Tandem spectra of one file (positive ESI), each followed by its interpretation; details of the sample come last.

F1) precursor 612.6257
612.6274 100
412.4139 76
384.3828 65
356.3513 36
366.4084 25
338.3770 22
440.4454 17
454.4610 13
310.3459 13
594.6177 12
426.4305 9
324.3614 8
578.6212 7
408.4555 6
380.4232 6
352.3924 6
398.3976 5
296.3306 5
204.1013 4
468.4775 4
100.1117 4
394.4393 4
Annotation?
Ion formula probably C39H82NO3+. Estimated probability 0.77. Retention time: 3754 s.
Annotated peaks: 100.1117 = C6H14N+; 296.3306 = C20H42N+; 310.3459 = C21H44N+; 324.3614 = C22H46N+; 338.3770 = C23H48N+; 352.3924 = C24H50N+; 356.3513 = C22H46NO2+; 366.4084 = C25H52N+; 380.4232 = C26H54N+; 384.3828 = C24H50NO2+; 394.4393 = C27H56N+; 398.3976 = C25H52NO2+; 408.4555 = C28H58N+; 412.4139 = C26H54NO2+; 426.4305 = C27H56NO2+; 440.4454 = C28H58NO2+; 454.4610 = C29H60NO2+; 468.4775 = C30H62NO2+; 594.6177 = C39H80NO2+ loss of H2O; 612.6274 = C39H82NO3+ (precursor)

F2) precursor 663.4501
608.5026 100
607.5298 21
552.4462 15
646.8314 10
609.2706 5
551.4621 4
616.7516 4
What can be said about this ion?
Ion formula C42H64O4P+; adduct and structure open. A better scan would help confirm this. Much of the strong signal is not assigned to this ion. Retention time: 3752 s.

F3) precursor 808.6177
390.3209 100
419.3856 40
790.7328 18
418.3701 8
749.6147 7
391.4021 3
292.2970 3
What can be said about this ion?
Ion formula probably C47H87NO7P+. A better scan would help confirm this. Retention time: 3752 s.

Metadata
Species: Homo sapiens
Mass spectrometer: LTQ Orbitrap Velos
Study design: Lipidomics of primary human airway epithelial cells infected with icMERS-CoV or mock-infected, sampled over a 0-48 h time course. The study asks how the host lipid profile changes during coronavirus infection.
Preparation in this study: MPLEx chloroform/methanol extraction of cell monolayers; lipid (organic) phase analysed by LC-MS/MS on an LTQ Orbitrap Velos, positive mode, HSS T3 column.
This injection: time: 36 h; method: lipidomics LC-MS/MS positive mode, HSS T3 column, LTQ Orbitrap Velos; material: primary human airway epithelial cells; treatment: mock infection
Study: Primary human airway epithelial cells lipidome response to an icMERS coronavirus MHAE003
